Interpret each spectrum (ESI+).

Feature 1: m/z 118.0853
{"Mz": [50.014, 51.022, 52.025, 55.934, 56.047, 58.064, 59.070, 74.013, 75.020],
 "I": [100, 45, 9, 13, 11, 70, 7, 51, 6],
 "assignment": ["", "C4H3+ (CH9NO2 lost)", "", "", "", "C3H8N+ (C2H4O2 lost)", "", "", ""]}
Assignment: Tentative composition C5H12NO2+. Estimated probability 0.57. RT = 69 s

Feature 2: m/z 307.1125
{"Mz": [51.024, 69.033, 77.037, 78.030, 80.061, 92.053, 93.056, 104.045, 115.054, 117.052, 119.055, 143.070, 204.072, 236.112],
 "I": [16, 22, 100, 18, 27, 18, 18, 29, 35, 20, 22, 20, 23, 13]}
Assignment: Low-mass fragments fit 115.054 C9H7+. No formula scored well. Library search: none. RT = 70 s

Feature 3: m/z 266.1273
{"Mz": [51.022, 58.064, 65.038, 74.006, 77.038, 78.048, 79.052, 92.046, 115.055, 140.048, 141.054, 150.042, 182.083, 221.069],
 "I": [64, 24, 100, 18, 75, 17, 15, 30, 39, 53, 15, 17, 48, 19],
 "assignment": ["C4H3+", "C3H8N+", "C5H5+", "", "C6H5+ (C10H11N3O lost)", "", "", "", "C9H7+ (C7H9N3O lost)", "C10H6N+ (C6H10N2O lost)", "", "", "", "C14H9N2O+ (C2H7N lost)"]}
Assignment: Ion C16H16N3O+, likely [M+H]+ of C16H15N3O; structure open. A better scan would help confirm this. Estimated probability 0.88. RT = 72 s

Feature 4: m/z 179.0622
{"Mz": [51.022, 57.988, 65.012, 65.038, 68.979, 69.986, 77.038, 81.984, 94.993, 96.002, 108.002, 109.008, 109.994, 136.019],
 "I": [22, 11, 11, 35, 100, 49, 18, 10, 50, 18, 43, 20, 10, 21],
 "assignment": ["C4H3+ (C5H8N2S lost)", "", "C3HN2+ (C6H10S lost)", "C5H5+ (C4H6N2S lost)", "C3HS+ (C6H10N2 lost)", "", "C6H5+ (C3H6N2S lost)", "", "C5H3S+ (C4H8N2 lost)", "", "", "", "", ""]}
Assignment: [M+H]+ of C9H10N2S; best candidate, uncertain: N,N-dimethyl-1,3-benzothiazol-2-amine, CN(C)c1nc2ccccc2s1. Estimated probability 0.60. RT = 74 s.
Possible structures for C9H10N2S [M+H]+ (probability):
- N,N-dimethyl-1,3-benzothiazol-2-amine, CN(C)c1nc2ccccc2s1 (60%)
- none of these (40%)

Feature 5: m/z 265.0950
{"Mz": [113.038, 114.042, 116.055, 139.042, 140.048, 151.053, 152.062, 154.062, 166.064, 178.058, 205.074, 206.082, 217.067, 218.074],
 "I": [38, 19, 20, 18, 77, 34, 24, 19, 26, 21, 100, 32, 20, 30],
 "assignment": ["C9H5+ (C7H8N2O2 lost)", "", "", "", "C10H6N+ (C6H7NO2 lost)", "C12H7+ (C4H6N2O2 lost)", "", "", "C12H8N+ (C4H5NO2 lost)", "", "C14H9N2+ (C2H4O2 lost)", "", "", ""]}
Assignment: Ion C16H13N2O2+, likely [M+H]+ of C16H12N2O2; structure open. A better scan would help confirm this. Estimated probability 0.78. RT = 77 s.
Possible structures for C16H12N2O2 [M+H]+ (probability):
- Perlolyrine, OCc1ccc(-c2nccc3c2[nH]c2ccccc23)o1 (35%)
- OCc1ccc(-c2nccc3[nH]c4ccccc4c23)o1 (6%)
- none of these (59%)

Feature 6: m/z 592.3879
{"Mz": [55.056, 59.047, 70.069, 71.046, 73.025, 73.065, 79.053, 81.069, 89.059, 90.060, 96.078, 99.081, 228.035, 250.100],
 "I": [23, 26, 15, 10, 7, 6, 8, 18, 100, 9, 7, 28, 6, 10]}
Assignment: Low-mass fragments fit 89.059 C4H9O2+, 55.056 C4H7+. Often a marker: 89.059 (polyethylene glycol unit); isomers are possible. No formula scored well. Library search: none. RT = 78 s

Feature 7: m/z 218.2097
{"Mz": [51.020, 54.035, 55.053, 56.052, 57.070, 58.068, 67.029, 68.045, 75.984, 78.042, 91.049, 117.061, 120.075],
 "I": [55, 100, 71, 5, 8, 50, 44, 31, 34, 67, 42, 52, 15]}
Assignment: Tentative composition C12H28NO2+. A better scan would help confirm this. Much of the strong signal is not assigned to this ion. RT = 80 s

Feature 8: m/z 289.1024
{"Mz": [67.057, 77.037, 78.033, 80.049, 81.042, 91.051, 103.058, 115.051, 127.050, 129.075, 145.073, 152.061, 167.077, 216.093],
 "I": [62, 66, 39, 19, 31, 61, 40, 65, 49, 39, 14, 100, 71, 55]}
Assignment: Precursor loses C6H10O5 to 127.050. Tentative formulas, best first: C12H21N2O2S2+ 0.17. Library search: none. RT = 81 s

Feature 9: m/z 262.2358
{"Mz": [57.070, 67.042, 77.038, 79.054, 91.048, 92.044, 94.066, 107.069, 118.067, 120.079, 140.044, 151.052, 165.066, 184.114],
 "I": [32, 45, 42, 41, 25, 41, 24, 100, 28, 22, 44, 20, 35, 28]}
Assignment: Tentative composition C14H32NO3+. A better scan would help confirm this. RT = 83 s

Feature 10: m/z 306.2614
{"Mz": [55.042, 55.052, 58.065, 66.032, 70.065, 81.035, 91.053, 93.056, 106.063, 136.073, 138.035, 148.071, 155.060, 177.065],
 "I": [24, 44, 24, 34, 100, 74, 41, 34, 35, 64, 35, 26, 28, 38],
 "assignment": ["", "", "C3H8N+", "C4H4N+", "C4H8N+", "C5H5O+", "C7H7+", "C3H9O3+", "C7H8N+", "", "", "", "", ""]}
Assignment: Tentative composition C16H36NO4+. A better scan would help confirm this. Estimated probability 0.82. RT = 85 s

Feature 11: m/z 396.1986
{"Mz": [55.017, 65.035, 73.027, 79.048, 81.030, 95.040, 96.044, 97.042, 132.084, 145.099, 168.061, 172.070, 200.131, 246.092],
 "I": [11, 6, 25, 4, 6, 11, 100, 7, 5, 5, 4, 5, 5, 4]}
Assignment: Low-mass fragments fit 73.027 C3H5O2+, 55.017 C3H3O+. No formula scored well. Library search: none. RT = 87 s

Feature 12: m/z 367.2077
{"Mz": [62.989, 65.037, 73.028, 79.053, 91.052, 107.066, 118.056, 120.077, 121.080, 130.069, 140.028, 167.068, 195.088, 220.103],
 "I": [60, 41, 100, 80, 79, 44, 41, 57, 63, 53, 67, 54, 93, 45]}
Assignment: Low-mass fragments fit 73.028 C3H5O2+. No formula scored well. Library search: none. RT = 89 s

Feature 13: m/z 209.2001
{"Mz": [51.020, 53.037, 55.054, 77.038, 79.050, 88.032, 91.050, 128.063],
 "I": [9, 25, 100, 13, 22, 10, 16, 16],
 "assignment": ["", "C4H5+ (C9H20N2 lost)", "C4H7+ (C9H18N2 lost)", "C6H5+ (C7H20N2 lost)", "", "", "", ""]}
Assignment: The ion is C13H25N2+. A better scan would help confirm this. Estimated probability 0.96. RT = 90 s.
Possible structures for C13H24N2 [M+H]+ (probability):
- N,N'-dicyclohexylmethanimidamide, C(=NC1CCCCC1)NC1CCCCC1 (13%)
- none of these (87%)

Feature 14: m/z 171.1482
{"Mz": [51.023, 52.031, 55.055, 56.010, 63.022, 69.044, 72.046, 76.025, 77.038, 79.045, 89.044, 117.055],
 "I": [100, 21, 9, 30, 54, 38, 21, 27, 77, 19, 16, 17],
 "assignment": ["C4H3+ (C5H16N2O lost)", "", "C4H7+ (C5H12N2O lost)", "", "C5H3+ (C4H16N2O lost)", "C3H5N2+ (C6H14O lost)", "", "", "C6H5+ (C3H14N2O lost)", "", "", ""]}
Assignment: Ion C9H19N2O+, likely [M+H]+ of C9H18N2O; structure open. A better scan would help confirm this. Estimated probability 0.79. RT = 95 s

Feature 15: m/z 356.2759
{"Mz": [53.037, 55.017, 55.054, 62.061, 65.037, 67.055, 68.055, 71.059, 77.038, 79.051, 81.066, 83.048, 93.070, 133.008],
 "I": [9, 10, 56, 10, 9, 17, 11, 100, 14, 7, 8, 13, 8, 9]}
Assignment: Tentative composition C20H38NO4+. A better scan would help confirm this. Much of the strong signal is not assigned to this ion. RT = 97 s

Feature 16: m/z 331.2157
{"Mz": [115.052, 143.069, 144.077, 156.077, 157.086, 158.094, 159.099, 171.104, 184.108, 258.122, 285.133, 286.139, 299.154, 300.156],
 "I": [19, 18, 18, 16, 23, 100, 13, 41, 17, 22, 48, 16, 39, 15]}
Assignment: Tentative composition C23H27N2+. A better scan would help confirm this. Much of the strong signal is not assigned to this ion. RT = 103 s

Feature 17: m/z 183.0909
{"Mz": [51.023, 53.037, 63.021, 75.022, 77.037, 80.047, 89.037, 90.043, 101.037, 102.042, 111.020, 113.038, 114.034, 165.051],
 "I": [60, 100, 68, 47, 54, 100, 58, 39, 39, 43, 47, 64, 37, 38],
 "assignment": ["C4H3+ (C8H8N2 lost)", "C4H5+ (C8H6N2 lost)", "C5H3+ (C7H8N2 lost)", "", "C6H5+ (C6H6N2 lost)", "", "C7H5+ (C5H6N2 lost)", "", "C8H5+ (C4H6N2 lost)", "", "", "C9H5+ (C3H6N2 lost)", "", ""]}
Assignment: Ion C12H11N2+, likely [M+H]+ of C12H10N2; structure open. A better scan would help confirm this. Estimated probability 0.92. RT = 104 s

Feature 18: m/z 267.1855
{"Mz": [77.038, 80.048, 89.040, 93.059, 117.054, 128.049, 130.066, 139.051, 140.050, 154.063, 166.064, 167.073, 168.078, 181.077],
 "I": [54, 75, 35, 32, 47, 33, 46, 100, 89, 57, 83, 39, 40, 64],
 "assignment": ["C6H5+ (C12H18N2 lost)", "C5H6N+ (C13H17N lost)", "", "", "", "C9H6N+ (C9H17N lost)", "C9H8N+ (C9H15N lost)", "", "C10H6N+ (C8H17N lost)", "C11H8N+ (C7H15N lost)", "C12H8N+ (C6H15N lost)", "", "", "C12H9N2+ (C6H14 lost)"]}
Assignment: The ion is C18H23N2+. A better scan would help confirm this. Estimated probability 0.97. RT = 106 s

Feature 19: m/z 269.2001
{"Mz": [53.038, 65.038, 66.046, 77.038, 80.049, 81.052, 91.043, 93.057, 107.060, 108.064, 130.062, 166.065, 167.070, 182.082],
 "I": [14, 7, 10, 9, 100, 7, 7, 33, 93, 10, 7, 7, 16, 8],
 "assignment": ["C4H5+", "C5H5+", "", "C6H5+ phenyl", "C5H6N+ (C13H19N lost)", "", "", "", "C6H7N2+ (C12H18 lost)", "", "", "", "", ""]}
Assignment: Likely 6PPD, CC(C)CC(C)Nc1ccc(Nc2ccccc2)cc1 (C18H24N2, [M+H]+). Estimated probability 0.89. RT = 108 s.
Possible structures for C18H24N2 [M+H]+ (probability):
- 6PPD, CC(C)CC(C)Nc1ccc(Nc2ccccc2)cc1 (89%)
- 4-N-hexan-2-yl-1-N-phenylbenzene-1,4-diamine, CCCCC(C)Nc1ccc(Nc2ccccc2)cc1 (4%)
- none of these (7%)

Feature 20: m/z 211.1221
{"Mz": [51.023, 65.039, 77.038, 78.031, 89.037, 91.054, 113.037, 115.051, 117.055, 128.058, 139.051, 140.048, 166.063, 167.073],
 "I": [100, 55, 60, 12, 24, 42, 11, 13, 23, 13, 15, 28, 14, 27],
 "assignment": ["C4H3+ (C10H12N2 lost)", "C5H5+ (C9H10N2 lost)", "C6H5+ (C8H10N2 lost)", "", "C7H5+ (C7H10N2 lost)", "C7H7+ (C7H8N2 lost)", "", "", "", "", "", "C10H6N+ (C4H9N lost)", "", ""]}
Assignment: Ion C14H15N2+, likely [M+H]+ of C14H14N2; structure open. Estimated probability 0.88. RT = 111 s.
Possible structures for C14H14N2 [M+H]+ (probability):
- N,N-diphenylaziridin-1-amine, c1ccc(N(c2ccccc2)N2CC2)cc1 (7%)
- 2-ethenyl-1,1-diphenylhydrazine, C=CNN(c1ccccc1)c1ccccc1 (5%)
- none of these (88%)

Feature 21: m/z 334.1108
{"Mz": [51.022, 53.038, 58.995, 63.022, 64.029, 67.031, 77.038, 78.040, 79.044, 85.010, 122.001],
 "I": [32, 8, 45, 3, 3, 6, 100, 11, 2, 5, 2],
 "assignment": ["C4H3+", "C4H5+", "C2H3S+", "", "", "", "C6H5+ phenyl", "", "", "C4H5S+", ""]}
Assignment: Likely Thiazolyl Blue cation, Cc1nc(-[n+]2nc(-c3ccccc3)nn2-c2ccccc2)sc1C (C18H16N5S, [M]+). Estimated probability 0.82. RT = 111 s.
Possible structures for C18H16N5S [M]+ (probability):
- Thiazolyl Blue cation, Cc1nc(-[n+]2nc(-c3ccccc3)nn2-c2ccccc2)sc1C (82%)
- none of these (18%)

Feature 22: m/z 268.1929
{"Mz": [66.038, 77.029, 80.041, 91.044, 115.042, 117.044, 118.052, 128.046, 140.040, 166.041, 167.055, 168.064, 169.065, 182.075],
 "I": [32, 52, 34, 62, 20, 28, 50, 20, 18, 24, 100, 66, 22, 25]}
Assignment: No formula scored well. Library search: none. RT = 113 s

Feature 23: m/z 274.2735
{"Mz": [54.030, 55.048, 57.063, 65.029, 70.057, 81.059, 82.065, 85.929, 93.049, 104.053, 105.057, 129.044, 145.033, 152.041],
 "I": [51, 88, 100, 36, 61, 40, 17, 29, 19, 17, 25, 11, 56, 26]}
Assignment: Tentative composition C16H36NO2+. A better scan would help confirm this. Much of the strong signal is not assigned to this ion. RT = 113 s

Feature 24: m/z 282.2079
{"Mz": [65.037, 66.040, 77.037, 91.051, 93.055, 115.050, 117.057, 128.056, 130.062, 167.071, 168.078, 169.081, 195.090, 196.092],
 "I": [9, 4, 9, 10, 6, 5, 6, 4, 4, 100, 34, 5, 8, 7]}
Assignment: Likely siloxane background ion. A better scan would help confirm this. Estimated probability 0.93. RT = 114 s

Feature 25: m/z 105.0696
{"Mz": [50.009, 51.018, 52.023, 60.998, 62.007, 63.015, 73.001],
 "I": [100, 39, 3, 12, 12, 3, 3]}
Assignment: The ion is C8H9+. Much of the strong signal is not assigned to this ion. RT = 117 s

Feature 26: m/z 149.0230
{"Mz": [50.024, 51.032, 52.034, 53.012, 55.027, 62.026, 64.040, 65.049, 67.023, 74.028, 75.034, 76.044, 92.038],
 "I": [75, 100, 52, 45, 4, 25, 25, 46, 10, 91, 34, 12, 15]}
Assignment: Tentative composition C8H5O3+. Much of the strong signal is not assigned to this ion. RT = 119 s

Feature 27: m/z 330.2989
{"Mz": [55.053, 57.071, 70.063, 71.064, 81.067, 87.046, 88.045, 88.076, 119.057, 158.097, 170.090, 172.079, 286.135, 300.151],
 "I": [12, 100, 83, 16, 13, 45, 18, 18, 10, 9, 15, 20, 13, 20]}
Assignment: The ion is C19H40NO3+. RT = 130 s

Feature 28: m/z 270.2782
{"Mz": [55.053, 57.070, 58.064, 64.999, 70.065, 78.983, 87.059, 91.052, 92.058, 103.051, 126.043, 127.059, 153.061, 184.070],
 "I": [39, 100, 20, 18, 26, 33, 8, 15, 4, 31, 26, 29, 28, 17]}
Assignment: Ion C17H36NO+, likely [M+H]+ of C17H35NO; structure open. Much of the strong signal is not assigned to this ion. RT = 131 s

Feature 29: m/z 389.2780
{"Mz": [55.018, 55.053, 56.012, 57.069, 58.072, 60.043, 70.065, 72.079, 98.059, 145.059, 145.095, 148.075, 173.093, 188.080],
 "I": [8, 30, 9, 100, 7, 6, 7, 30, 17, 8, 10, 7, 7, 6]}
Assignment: Tentative formulas, best first: C23H37N2O3+ 0.61. The first would be C23H36N2O3 as [M+H]+. Under C23H37N2O3+: fragments: 173.093 C7H13N2O3+, 148.075 C9H10NO+, 145.095 C6H13N2O2+, 145.059 C5H9N2O3+, 98.059 C5H8NO+, 72.079 C4H10N+, 70.065 C4H8N+, 60.043 C2H6NO+, 57.069 C4H9+, 56.012 C2H2NO+, 55.053 C4H7+, 55.018 C3H3O+. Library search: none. RT = 132 s

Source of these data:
Source: Antarctic bacteria
Instrument: Agilent QTOF
Treatment: lipopolysaccharide (LPS)
Medium: ISP4
Title: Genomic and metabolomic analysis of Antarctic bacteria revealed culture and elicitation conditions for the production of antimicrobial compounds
